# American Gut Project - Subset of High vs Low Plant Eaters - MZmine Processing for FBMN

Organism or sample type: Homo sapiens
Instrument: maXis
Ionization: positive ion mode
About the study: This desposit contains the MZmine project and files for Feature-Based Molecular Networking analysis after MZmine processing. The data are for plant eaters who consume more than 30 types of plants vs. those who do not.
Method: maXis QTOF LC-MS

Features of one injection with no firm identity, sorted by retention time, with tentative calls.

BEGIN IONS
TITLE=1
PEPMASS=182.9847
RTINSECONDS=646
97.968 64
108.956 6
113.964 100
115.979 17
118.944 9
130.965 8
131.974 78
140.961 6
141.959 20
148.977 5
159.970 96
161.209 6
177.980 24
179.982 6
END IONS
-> Reads as inorganic or metal-containing ion. Confidence 0.80.

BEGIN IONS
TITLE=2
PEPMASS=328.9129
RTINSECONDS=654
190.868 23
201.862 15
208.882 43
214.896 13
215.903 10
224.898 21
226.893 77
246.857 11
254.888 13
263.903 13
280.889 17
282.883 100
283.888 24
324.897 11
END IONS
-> Reads as inorganic or metal-containing ion. Confidence 0.80.

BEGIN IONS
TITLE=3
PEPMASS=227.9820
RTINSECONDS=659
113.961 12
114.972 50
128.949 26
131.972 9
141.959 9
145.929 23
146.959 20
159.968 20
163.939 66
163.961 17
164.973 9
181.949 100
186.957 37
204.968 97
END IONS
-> Reads as inorganic or metal-containing ion. Confidence 0.80.

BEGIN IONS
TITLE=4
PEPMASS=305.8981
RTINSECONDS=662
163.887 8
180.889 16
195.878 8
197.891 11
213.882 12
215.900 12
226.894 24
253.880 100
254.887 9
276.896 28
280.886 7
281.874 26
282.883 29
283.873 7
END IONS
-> Reads as inorganic or metal-containing ion. Confidence 0.80.

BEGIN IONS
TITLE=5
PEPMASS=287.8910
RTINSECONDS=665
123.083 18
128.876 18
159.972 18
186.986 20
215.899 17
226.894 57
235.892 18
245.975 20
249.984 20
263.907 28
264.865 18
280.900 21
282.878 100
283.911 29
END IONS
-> Reads as inorganic or metal-containing ion. Confidence 0.65.

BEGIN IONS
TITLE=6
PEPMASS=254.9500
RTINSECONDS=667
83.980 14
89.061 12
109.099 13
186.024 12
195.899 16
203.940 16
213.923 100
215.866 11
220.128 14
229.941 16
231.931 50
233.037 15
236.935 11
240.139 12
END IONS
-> Reads as inorganic or metal-containing ion. This scan alone may not settle the call. Confidence 0.73.

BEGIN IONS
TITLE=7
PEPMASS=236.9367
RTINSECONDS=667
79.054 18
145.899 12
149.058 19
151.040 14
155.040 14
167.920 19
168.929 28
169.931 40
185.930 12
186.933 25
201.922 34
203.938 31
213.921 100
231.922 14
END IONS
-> Reads as inorganic or metal-containing ion. Confidence 0.65.

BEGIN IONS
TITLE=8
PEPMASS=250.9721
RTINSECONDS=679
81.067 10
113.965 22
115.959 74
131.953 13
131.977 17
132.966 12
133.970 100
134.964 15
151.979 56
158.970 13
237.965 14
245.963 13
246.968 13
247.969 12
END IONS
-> Reads as inorganic or metal-containing ion. Confidence 0.65.

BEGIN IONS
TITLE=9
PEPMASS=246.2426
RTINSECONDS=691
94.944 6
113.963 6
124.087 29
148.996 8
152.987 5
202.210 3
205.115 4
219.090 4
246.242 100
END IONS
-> Ion formula probably C14H32NO2+. May be an in-source fragment.

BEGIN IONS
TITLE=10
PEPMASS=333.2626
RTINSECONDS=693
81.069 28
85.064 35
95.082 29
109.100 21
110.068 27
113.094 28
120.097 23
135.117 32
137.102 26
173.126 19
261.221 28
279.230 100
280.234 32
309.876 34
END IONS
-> Ion formula probably C18H37O5+. Some main peaks are unassigned, so the spectrum may be mixed.

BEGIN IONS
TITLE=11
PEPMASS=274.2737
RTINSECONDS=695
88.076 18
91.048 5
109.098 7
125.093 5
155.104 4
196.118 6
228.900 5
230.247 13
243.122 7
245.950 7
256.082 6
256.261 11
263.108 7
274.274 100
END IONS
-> Ion C16H36NO2+, likely [M+H]+ of C16H35NO2; structure open.

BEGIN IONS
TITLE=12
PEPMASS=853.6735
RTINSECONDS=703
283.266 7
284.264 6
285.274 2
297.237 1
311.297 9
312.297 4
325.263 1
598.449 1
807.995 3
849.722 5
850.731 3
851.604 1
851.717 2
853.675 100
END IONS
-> Ion formula C48H94NaO10+; adduct and structure open. This ion alone may not settle the call.

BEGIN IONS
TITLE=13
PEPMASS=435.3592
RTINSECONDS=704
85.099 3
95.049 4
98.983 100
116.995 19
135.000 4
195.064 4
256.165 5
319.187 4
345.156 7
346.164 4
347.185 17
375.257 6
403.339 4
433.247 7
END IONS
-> [M+H]+ of C24H51O4P; a weak lead is Tris(2-ethylhexyl)phosphate, CCCCC(CC)COP(=O)(OCC(CC)CCCC)OCC(CC)CCCC or something close to it. Confidence 0.56.
Annotated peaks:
98.983 = H4O4P+
Possible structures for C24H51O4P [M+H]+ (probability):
Tris(2-ethylhexyl)phosphate, CCCCC(CC)COP(=O)(OCC(CC)CCCC)OCC(CC)CCCC, p=35%
didodecyl hydrogen phosphate, CCCCCCCCCCCCOP(=O)(O)OCCCCCCCCCCCC, p=9%
trioctyl phosphate, CCCCCCCCOP(=O)(OCCCCCCCC)OCCCCCCCC, p=6%
not listed, p=50%

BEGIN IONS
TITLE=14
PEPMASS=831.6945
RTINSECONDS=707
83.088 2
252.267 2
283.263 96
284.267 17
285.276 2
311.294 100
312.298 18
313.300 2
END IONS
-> Ion formula probably C48H95O10+. This ion alone may not settle the call. Confidence 0.65.
Annotated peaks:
283.263 = C18H35O2+
311.294 = C20H39O2+

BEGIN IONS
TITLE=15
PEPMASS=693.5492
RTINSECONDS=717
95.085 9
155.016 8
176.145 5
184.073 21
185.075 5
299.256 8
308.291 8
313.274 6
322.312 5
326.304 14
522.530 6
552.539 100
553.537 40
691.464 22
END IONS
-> Probably PE-Cer 35:0;O3, C37H77N2O7P, as [M+H]+. This scan alone may not settle the call. Confidence 0.84.
Annotated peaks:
95.085 = C7H11+
184.073 = C5H15NO4P+
299.256 = C18H35O3+
326.304 = C20H40NO2+
